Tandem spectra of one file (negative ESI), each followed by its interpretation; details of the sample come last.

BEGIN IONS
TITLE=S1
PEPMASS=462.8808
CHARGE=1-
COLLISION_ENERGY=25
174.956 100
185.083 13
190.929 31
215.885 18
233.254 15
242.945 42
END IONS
Likely inorganic or metal-containing ion. Retention time: 1.8 min.

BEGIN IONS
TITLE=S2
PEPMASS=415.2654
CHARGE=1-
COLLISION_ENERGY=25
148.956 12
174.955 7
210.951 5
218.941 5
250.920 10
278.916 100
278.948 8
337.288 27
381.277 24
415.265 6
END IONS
Ion C21H39N2O4S-, likely [M-H]- of C21H40N2O4S; structure open. Much of the strong signal is not assigned to this ion. The spectrum may be mixed. Retention time: 2.3 min.

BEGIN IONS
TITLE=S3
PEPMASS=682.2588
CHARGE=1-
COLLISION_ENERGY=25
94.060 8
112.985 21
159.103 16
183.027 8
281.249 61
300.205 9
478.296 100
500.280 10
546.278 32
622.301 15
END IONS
Formula: undetermined. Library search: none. Retention time: 2.0 min.

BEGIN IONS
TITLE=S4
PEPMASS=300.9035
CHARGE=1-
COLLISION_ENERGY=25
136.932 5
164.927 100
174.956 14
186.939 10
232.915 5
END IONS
Likely inorganic or metal-containing ion. Retention time: 2.5 min.

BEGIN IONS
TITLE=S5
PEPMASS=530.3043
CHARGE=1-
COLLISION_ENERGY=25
174.955 4
224.071 12
242.082 4
255.234 59 C16H31O2-
305.250 100
480.311 46
END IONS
Likely the lipid LPC 16:0 (C24H50NO7P, [M+Cl]-). The spectrum may be mixed. Retention time: 1.9 min.

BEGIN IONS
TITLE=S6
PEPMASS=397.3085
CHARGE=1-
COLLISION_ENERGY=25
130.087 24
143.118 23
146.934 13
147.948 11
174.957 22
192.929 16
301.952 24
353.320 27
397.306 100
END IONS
Best ion formula, uncertain: C22H41N2O4-. Retention time: 2.0 min.

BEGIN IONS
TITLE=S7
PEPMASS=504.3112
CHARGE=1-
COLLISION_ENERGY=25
196.038 13 C5H11NO5P-
307.265 9 C20H35O2- loss of C5H12NO5P
436.285 100 C21H43NO6P- loss of C4H4O
END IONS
Ion C25H47NO7P-, likely [M-H]- of C25H48NO7P; structure open. The spectrum may be mixed. Retention time: 2.3 min.

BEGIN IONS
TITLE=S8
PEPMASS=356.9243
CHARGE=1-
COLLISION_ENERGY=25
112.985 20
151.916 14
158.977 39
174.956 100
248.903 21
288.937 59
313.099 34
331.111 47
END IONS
Likely inorganic or metal-containing ion. Retention time: 1.7 min.

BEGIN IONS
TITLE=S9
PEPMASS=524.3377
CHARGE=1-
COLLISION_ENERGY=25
152.995 10 C3H6O5P-
224.069 8 C7H15NO5P-
437.269 7 C21H42O7P- loss of C4H9NO
464.317 100 C23H47NO6P- loss of C2H4O2
END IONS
Ion C25H51NO8P-, likely [M+HCOO]- of C24H50NO6P; structure open. Likely class: Glycerophospholipids. Retention time: 2.2 min.

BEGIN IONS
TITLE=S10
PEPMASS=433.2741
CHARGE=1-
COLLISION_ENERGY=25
78.958 9
110.985 18 CH4O4P-
167.011 37 C4H8O5P-
174.955 5
214.097 7
225.048 2
235.925 2
265.256 11
301.899 2
433.274 100 C22H42O6P- (precursor)
END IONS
Best ion formula, uncertain: C22H42O6P-. Retention time: 2.2 min.

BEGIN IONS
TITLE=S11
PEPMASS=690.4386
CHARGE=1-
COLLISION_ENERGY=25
100.053 7
112.985 15
125.097 27 C8H13O-
201.113 60 C10H17O4-
213.782 31
281.250 100 C18H33O2-
304.913 13
409.349 7
690.438 24 C35H65NO10P- (precursor)
END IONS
Ion C35H65NO10P-, likely [M-H]- of C35H66NO10P; structure open. Retention time: 2.2 min.

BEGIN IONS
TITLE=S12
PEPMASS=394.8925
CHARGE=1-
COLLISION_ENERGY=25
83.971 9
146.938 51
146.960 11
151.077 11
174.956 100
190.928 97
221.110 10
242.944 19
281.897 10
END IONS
Likely inorganic or metal-containing ion. Retention time: 1.8 min.

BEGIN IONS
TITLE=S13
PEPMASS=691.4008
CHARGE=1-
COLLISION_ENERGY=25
78.031 58
125.097 86 C8H13O-
201.115 89 C10H17O4-
304.917 75
417.359 69 C24H49O5-
439.818 73
553.965 56
655.426 100 C39H59O8- loss of HCl
END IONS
Best ion formula, uncertain: C39H60ClO8-. This ion alone may not settle the call. Retention time: 2.3 min.

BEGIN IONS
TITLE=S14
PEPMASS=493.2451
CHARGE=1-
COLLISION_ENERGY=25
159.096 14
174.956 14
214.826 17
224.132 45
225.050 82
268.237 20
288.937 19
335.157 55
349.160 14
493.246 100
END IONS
Formula: undetermined. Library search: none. Retention time: 1.8 min.

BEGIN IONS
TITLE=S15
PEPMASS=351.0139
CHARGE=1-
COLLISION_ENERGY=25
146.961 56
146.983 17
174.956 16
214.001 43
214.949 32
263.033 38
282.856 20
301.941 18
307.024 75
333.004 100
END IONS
The ion is C16H8NaO8-. This ion alone may not settle the call. Much of the strong signal is not assigned to this ion. Retention time: 1.7 min.

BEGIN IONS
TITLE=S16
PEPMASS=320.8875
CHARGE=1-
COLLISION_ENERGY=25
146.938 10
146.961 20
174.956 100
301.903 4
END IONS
Likely inorganic or metal-containing ion. Retention time: 2.1 min.

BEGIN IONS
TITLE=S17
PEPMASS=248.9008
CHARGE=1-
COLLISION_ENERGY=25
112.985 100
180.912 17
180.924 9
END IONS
Likely inorganic or metal-containing ion. The spectrum may be mixed. Retention time: 2.3 min.

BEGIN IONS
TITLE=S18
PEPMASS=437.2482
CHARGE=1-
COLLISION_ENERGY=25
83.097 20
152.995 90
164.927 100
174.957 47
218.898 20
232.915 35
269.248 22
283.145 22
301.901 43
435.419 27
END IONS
Best ion formula, uncertain: C21H38N2NaO4S-. This ion alone may not settle the call. Much of the strong signal is not assigned to this ion. Retention time: 2.1 min.

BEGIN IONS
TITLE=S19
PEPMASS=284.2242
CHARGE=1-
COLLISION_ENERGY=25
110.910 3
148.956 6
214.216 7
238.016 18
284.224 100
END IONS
Best ion formula, uncertain: C16H30NO3-. Retention time: 1.7 min.

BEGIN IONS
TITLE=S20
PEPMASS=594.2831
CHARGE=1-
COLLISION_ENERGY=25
112.985 23 C2H2NaO4-
174.957 10
185.127 9
196.039 14
215.064 11
215.084 14
251.913 10
329.250 100 C22H33O2-
334.177 11 C13H30NNaO5P-
526.296 55 C27H45NO7P- loss of CHNaO2
END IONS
Tentatively the lipid LPE 22:5 (C27H46NO7P, [M-H+HCOONa]-). This ion alone may not settle the call. Retention time: 1.6 min.

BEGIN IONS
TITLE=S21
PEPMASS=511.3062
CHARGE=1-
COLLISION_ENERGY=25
102.957 13
152.996 19 C3H6O5P-
283.266 100 C18H35O2-
319.665 9
511.308 69 C24H48O9P- (precursor)
END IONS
Tentatively the lipid LPG 18:0 (C24H49O9P, [M-H]-). Retention time: 2.2 min.

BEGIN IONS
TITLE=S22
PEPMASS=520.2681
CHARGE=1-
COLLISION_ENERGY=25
88.068 4
196.039 12
255.234 100 C16H31O2-
452.280 77 C21H43NO7P- loss of CHNaO2
END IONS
Tentatively the lipid LPE 16:0 (C21H44NO7P, [M-H+HCOONa]-). This ion alone may not settle the call. Retention time: 2.0 min.

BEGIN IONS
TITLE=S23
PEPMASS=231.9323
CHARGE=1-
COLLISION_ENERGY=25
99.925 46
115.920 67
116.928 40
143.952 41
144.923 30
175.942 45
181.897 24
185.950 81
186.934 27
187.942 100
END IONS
Likely inorganic or metal-containing ion. Retention time: 2.2 min.

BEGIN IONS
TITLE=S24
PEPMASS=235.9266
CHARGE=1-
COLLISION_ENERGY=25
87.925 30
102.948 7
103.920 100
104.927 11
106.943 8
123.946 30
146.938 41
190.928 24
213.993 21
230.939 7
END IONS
Likely inorganic or metal-containing ion. Retention time: 2.0 min.

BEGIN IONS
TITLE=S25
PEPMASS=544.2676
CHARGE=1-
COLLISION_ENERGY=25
152.995 76
154.953 16
174.957 20
217.951 24
278.917 32
279.233 100 C18H31O2-
350.784 17
408.872 24
476.282 67
544.267 52 C24H44NNaO9P- (precursor)
END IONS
Likely the lipid LPE 18:2 (C23H44NO7P, [M-H+HCOONa]-). This ion alone may not settle the call. Retention time: 1.7 min.

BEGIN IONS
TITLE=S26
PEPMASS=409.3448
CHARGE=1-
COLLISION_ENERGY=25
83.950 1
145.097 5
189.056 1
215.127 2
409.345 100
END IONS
Best ion formula, uncertain: C24H45N2O3-. This scan alone may not settle the call. Retention time: 2.0 min.

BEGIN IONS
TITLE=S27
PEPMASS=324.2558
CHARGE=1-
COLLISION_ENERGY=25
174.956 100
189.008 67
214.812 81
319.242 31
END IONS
Best ion formula, uncertain: C19H34NO3-. Much of the strong signal is not assigned to this ion. Retention time: 2.2 min.

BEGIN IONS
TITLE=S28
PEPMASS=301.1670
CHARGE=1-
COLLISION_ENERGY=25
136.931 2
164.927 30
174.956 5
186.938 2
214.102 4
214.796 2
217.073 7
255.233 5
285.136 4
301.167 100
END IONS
Best ion formula, uncertain: C15H25O6-. This ion alone may not settle the call. Retention time: 1.9 min.

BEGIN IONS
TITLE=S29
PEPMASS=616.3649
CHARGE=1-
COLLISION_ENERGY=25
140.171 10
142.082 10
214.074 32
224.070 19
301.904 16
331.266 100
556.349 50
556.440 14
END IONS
Likely the lipid LPC 22:4 (C30H54NO7P, [M+HCOO]-). Retention time: 1.9 min.

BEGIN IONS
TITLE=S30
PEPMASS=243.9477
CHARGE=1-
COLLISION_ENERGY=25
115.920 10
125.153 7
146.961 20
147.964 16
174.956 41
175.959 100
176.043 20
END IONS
Likely inorganic or metal-containing ion. Retention time: 2.3 min.

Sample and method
Sample origin: Homo sapiens
Instrument: ABI Sciex 6600 TripleTOF
Study design: Untargeted metabolomics of wild-type and circLARP2-deficient (CRISPR knockout) PLC hepatocellular carcinoma cells. The study asks how loss of this circular RNA changes cellular metabolism and lipid content.
Run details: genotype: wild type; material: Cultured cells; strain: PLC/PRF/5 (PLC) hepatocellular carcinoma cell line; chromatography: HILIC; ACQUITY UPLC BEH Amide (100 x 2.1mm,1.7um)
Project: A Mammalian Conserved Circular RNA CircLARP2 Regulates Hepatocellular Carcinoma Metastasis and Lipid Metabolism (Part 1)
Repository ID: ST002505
